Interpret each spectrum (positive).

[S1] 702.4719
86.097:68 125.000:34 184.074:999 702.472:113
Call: Ion formula probably C37H69NO9P+. It comes off at 1.6 min. CE 30.
Fragment ions: 702.472 = C37H69NO9P+ (precursor); 184.074 = C5H15NO4P+; 86.097 = C5H12N+

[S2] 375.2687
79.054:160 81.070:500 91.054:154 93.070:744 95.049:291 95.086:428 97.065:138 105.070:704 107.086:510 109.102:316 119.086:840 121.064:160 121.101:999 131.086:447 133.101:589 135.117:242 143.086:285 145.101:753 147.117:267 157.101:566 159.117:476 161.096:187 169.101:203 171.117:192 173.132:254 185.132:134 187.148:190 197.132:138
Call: Ion formula probably C27H35O+. (p = 0.74) The spectrum may be mixed. It comes off at 1.7 min. CE 30.
Fragment ions: 197.132 = C15H17+ (loss of C12H18O); 187.148 = C14H19+ (loss of C13H16O); 185.132 = C14H17+ (loss of C13H18O); 173.132 = C13H17+; 171.117 = C13H15+; 169.101 = C13H13+; 161.096 = C11H13O+; 159.117 = C12H15+; 157.101 = C12H13+; 147.117 = C11H15+; 145.101 = C11H13+; 143.086 = C11H11+; 135.117 = C10H15+; 133.101 = C10H13+; 131.086 = C10H11+; 121.064 = C8H9O+; 119.086 = C9H11+; 109.102 = C8H13+; 107.086 = C8H11+; 105.070 = C8H9+; 97.065 = C6H9O+; 95.086 = C7H11+; 95.049 = C6H7O+; 93.070 = C7H9+; 91.054 = C7H7+; 81.070 = C6H9+; 79.054 = C6H7+
Ranked candidates: 3-hydroxy-10'-apo-alpha-carotenal, CC(C=CC=O)=CC=CC=C(C)C=CC=C(C)C=CC1C(C)=CC(O)CC1(C)C as [M+H-H2O]+, p=0.13; CC(C=CC=O)=CC=CC=C(C)C=CC=C(C)C=CC1C(C)=CC=CC1(C)C as [M+H]+ (in silico), p=0.09; other, p=0.78

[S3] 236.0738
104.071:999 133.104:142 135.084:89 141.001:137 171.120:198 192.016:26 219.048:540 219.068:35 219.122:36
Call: Ion formula probably C12H14NO2S+. This spectrum alone may not be enough to confirm it. (p = 0.73). It comes off at 1.6 min. CE 30.
Fragment ions: 219.048 = C12H11O2S+ (loss of NH3); 141.001 = C6H5O2S+ (loss of C6H9N)

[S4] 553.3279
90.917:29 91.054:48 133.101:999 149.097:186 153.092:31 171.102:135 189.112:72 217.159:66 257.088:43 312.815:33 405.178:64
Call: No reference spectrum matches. No formula scored well. Small ions: 171.102 C9H15O3+, 149.097 C10H13O+, 133.101 C10H13+. It comes off at 1.9 min. CE 30.

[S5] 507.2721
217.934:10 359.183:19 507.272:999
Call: The ion is C29H40NaO6+. A better scan would help confirm this. (p = 0.95). It comes off at 1.8 min. CE 30.
Fragment ions: 507.272 = C29H40NaO6+ (precursor); 359.183 = C19H28NaO5+ (loss of C10H12O)

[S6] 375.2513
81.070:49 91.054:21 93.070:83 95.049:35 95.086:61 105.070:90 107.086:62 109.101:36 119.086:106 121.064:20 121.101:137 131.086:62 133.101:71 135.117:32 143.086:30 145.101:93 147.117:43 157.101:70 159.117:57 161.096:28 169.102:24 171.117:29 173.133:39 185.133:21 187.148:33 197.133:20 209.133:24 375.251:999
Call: Likely formula C21H36O4 ([M+Na]+, ion C21H36NaO4+). (p = 0.85) The spectrum may be mixed. It comes off at 1.7 min. CE 30.
Fragment ions: 375.251 = C21H36NaO4+ (precursor); 197.133 = C15H17+ (loss of C6H19NaO4); 187.148 = C14H19+ (loss of C7H17NaO4); 185.133 = C14H17+ (loss of C7H19NaO4); 173.133 = C13H17+; 171.117 = C13H15+; 169.102 = C13H13+; 161.096 = C11H13O+; 159.117 = C12H15+; 157.101 = C12H13+; 147.117 = C11H15+; 145.101 = C11H13+; 143.086 = C11H11+; 135.117 = C10H15+; 133.101 = C10H13+; 131.086 = C10H11+; 121.064 = C8H9O+; 119.086 = C9H11+; 109.101 = C8H13+; 107.086 = C8H11+; 105.070 = C8H9+; 95.086 = C7H11+; 95.049 = C6H7O+; 93.070 = C7H9+; 91.054 = C7H7+; 81.070 = C6H9+

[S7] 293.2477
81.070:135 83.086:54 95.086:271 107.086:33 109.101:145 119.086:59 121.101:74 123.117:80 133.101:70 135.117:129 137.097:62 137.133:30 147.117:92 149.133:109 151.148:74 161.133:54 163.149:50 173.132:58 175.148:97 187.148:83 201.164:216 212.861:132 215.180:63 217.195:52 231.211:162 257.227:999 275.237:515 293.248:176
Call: Likely formula C19H32O2 ([M+H]+, ion C19H33O2+). (p = 0.86). It comes off at 1.6 min. CE 30.
Fragment ions: 293.248 = C19H33O2+ (precursor); 275.237 = C19H31O+ (loss of H2O); 257.227 = C19H29+ (loss of 2 H2O); 231.211 = C17H27+ (loss of C2H6O2); 217.195 = C16H25+ (loss of C3H8O2); 215.180 = C16H23+ (loss of C3H10O2); 175.148 = C13H19+ (loss of C6H14O2); 163.149 = C12H19+ (loss of C7H14O2); 161.133 = C12H17+ (loss of C7H16O2); 151.148 = C11H19+ (loss of C8H14O2); 149.133 = C11H17+ (loss of C8H16O2); 147.117 = C11H15+ (loss of C8H18O2); 137.097 = C9H13O+ (loss of C10H20O); 135.117 = C10H15+ (loss of C9H18O2); 133.101 = C10H13+ (loss of C9H20O2); 123.117 = C9H15+ (loss of C10H18O2); 119.086 = C9H11+ (loss of C10H22O2); 109.101 = C8H13+ (loss of C11H20O2); 95.086 = C7H11+ (loss of C12H22O2); 83.086 = C6H11+; 81.070 = C6H9+

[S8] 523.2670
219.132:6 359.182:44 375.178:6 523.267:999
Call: Ion formula probably C29H40NaO7+. It comes off at 1.6 min. CE 30.

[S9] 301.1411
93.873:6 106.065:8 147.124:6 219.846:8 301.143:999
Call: The ion is C16H22NaO4+. A better scan would help confirm this. It comes off at 1.8 min. CE 30.

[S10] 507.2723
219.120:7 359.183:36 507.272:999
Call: [M+Na]+ of C29H40O6; best candidate, uncertain: CCCc1ccc(C2OC(C(O)CO)C3OC(c4ccc(CCC)cc4)OC(CCC)C3O2)cc1. Likely class: Benzene and substituted derivatives. (p = 0.57). It comes off at 1.8 min. CE 30.
Fragment ions: 507.272 = C29H40NaO6+ (precursor); 359.183 = C19H28NaO5+ (loss of C10H12O)
Ranked candidates for C29H40O6 [M+Na]+: CCCc1ccc(C2OC(C(O)CO)C3OC(c4ccc(CCC)cc4)OC(CCC)C3O2)cc1, p=0.57; other, p=0.43

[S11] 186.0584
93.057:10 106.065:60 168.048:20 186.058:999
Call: Ion formula probably C8H12NO2S+. This spectrum alone may not be enough to confirm it. (p = 0.82). It comes off at 1.6 min. CE 30.
Fragment ions: 186.058 = C8H12NO2S+ (precursor); 168.048 = C8H10NOS+ (loss of H2O); 106.065 = C7H8N+ (loss of CH4O2S); 93.057 = C6H7N+•

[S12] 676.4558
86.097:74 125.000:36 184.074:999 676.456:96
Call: Ion formula probably C35H67NO9P+. It comes off at 1.6 min. CE 30.
Fragment ions: 676.456 = C35H67NO9P+ (precursor); 184.074 = C5H15NO4P+; 86.097 = C5H12N+

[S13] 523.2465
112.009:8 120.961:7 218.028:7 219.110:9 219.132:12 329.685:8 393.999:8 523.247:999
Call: The ion is C29H40KO6+. Another ion of the same compound would help confirm this. It comes off at 1.9 min. CE 30.

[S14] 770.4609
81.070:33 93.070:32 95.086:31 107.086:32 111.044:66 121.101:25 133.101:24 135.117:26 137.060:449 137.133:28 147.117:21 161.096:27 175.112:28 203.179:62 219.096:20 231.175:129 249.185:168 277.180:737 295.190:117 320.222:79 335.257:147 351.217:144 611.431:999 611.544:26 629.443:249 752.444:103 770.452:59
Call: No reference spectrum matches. No formula scored well. Losses from the precursor: C2H8NO4P to 629.443. Small ions: 137.060 C8H9O2+, 111.044 C6H7O2+. It comes off at 1.9 min. CE 30.

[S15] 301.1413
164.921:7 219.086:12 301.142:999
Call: The ion is C16H22NaO4+. A better scan would help confirm this. It comes off at 1.9 min. CE 30.

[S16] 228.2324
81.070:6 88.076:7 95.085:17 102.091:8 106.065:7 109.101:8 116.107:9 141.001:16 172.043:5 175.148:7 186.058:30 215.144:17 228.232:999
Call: Likely formula C14H29NO ([M+H]+, ion C14H30NO+). It comes off at 1.5 min. CE 30.

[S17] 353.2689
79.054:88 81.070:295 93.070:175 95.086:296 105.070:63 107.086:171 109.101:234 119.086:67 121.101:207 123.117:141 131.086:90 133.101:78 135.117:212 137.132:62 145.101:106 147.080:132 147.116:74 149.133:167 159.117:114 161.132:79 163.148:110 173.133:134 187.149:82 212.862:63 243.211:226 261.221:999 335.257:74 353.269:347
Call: A weak lead: MG 18:3, C21H36O4, [M+H]+. (p = 0.52). It comes off at 1.7 min. CE 30.
Fragment ions: 353.269 = C21H37O4+ (precursor); 261.221 = C18H29O+ (loss of C3H8O3); 243.211 = C18H27+ (loss of C3H10O4); 187.149 = C14H19+ (loss of C7H18O4); 173.133 = C13H17+ (loss of C8H20O4); 163.148 = C12H19+ (loss of C9H18O4); 161.132 = C12H17+ (loss of C9H20O4); 159.117 = C12H15+ (loss of C9H22O4); 149.133 = C11H17+; 147.116 = C11H15+; 147.080 = C10H11O+; 145.101 = C11H13+; 137.132 = C10H17+; 135.117 = C10H15+; 133.101 = C10H13+; 131.086 = C10H11+; 123.117 = C9H15+; 119.086 = C9H11+; 109.101 = C8H13+; 107.086 = C8H11+; 105.070 = C8H9+; 95.086 = C7H11+; 93.070 = C7H9+; 81.070 = C6H9+; 79.054 = C6H7+

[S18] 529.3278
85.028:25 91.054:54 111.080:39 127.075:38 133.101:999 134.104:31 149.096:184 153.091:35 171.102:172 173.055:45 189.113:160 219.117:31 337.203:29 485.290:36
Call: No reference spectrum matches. No formula scored well. Small ions: 171.102 C9H15O3+, 149.096 C10H13O+, 133.101 C10H13+, 91.054 C7H7+. It comes off at 1.9 min. CE 30.

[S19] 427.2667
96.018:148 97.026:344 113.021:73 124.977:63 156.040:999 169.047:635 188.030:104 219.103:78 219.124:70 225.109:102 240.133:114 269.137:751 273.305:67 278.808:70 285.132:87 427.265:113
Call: Likely formula C21H40O7 ([M+Na]+, ion C21H40NaO7+). (p = 0.72). It comes off at 1.8 min. CE 30.
Fragment ions: 427.265 = C21H40NaO7+ (precursor); 285.132 = C12H22NaO6+ (loss of C9H18O); 269.137 = C12H22NaO5+ (loss of C9H18O2); 225.109 = C10H18NaO4+; 169.047 = C6H10NaO4+; 113.021 = C3H6NaO3+; 97.026 = C3H6NaO2+

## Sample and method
Organism or sample type: Arabidopsis thaliana
Instrument: Thermo Q Exactive HF hybrid Orbitrap
Sample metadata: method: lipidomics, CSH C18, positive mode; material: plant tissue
Data set: Arabidopsis Nit1 knockout metabolomics
Repository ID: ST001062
